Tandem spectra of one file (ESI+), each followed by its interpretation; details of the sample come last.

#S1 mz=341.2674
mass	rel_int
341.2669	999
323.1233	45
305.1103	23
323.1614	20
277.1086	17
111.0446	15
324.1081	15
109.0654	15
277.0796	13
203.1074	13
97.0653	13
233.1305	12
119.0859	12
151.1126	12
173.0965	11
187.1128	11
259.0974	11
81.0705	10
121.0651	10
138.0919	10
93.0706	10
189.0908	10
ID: Ion formula C18H38NaO4+; adduct and structure open. Another ion of the same compound would help confirm this. Eluted at 1.1 min.

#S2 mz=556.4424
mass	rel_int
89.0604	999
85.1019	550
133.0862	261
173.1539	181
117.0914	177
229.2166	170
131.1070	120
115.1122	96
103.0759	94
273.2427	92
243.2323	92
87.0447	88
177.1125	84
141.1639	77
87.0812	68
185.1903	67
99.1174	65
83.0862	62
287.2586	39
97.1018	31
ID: [M+NH4]+ of C28H58O9; a weak lead is Octaethylene glycol monododecyl ether, CCCCCCCCCCCCOCCOCCOCCOCCOCCOCCOCCOCCO or something close to it. Eluted at 1.0 min.
Assigned peaks: 273.2427 C16H33O3+; 243.2323 C15H31O2+; 229.2166 C14H29O2+; 185.1903 C12H25O+; 177.1125 C8H17O4+; 173.1539 C10H21O2+; 141.1639 C10H21+; 133.0862 C6H13O3+; 131.1070 C7H15O2+; 117.0914 C6H13O2+; 115.1122 C7H15O+; 103.0759 C5H11O2+; 99.1174 C7H15+; 89.0604 C4H9O2+; 87.0812 C5H11O+; 87.0447 C4H7O2+; 85.1019 C6H13+; 83.0862 C6H11+

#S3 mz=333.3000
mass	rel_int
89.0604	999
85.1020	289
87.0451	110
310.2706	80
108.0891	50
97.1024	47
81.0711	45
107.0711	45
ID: [M+H]+ of C19H40O4; a weak lead is 2-[2-(2-tridecoxyethoxy)ethoxy]ethanol, CCCCCCCCCCCCCOCCOCCOCCO or something close to it. Eluted at 5.2 min.
Assigned peaks: 107.0711 C4H11O3+; 97.1024 C7H13+; 87.0451 C4H7O2+; 85.1020 C6H13+; 81.0711 C6H9+

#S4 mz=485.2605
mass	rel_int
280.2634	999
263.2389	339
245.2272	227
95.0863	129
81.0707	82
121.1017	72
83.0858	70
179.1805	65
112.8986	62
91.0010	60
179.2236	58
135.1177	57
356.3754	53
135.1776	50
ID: Fragments with one fitting formula: 135.1177 C10H15+, 121.1017 C9H13+, 95.0863 C7H11+, 83.0858 C6H11+, 81.0707 C6H9+. Tentative formulas, best first: C22H37N4O8+, score 0.17. Eluted at 5.4 min.

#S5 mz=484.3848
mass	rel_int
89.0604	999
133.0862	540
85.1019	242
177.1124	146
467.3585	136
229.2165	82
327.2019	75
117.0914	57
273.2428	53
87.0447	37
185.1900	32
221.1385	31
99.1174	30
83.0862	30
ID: [M+NH4]+ of C24H50O8; a weak lead is CCCCCCCCCCOCCOCCOCCOCCOCCOCCOCCO or something close to it. Eluted at 0.9 min.
Assigned peaks: 467.3585 C24H51O8+; 327.2019 C14H31O8+; 229.2165 C14H29O2+; 177.1124 C8H17O4+; 133.0862 C6H13O3+; 117.0914 C6H13O2+; 89.0604 C4H9O2+; 85.1019 C6H13+
Candidates for C24H50O8 [M+NH4]+, with the chance of each: CCCCCCCCCCOCCOCCOCCOCCOCCOCCOCCO (0.39); other (0.61)

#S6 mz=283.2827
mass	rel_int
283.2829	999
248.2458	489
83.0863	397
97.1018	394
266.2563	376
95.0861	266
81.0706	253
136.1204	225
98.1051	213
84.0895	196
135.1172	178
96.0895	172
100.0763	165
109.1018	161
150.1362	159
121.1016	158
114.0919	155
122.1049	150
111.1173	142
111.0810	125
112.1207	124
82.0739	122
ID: Ion formula C18H36NO+; adduct and structure open. Class: Fatty Acyls. The selected precursor is its M+1 isotope peak. Eluted at 5.9 min.

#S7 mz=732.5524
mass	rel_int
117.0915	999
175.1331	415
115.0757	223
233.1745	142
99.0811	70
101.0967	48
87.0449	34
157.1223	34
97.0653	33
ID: Fragments with one fitting formula: 117.0915 C6H13O2+, 115.0757 C6H11O2+, 99.0811 C6H11O+. Eluted at 0.9 min.

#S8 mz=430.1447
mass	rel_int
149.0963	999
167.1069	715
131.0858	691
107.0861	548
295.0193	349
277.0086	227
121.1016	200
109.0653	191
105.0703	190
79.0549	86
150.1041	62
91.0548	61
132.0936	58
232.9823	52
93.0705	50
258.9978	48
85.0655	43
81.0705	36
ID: Fragments with one fitting formula: 131.0858 C10H11+, 121.1016 C9H13+, 109.0653 C7H9O+, 107.0861 C8H11+, 105.0703 C8H9+, 93.0705 C7H9+, 91.0548 C7H7+, 79.0549 C6H7+. Tentative formulas, best first: C17H24N3O10+, score 0.11. Eluted at 0.9 min.

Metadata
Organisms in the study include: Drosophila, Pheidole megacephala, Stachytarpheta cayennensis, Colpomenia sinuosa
Mass spectrometer: Q Exactive
Material: seawater dissolved organic matter
Latitude and longitude as deposited: 21.64 N, 158.07 W
Method: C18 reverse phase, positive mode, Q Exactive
Extract: methanol (100%)
Data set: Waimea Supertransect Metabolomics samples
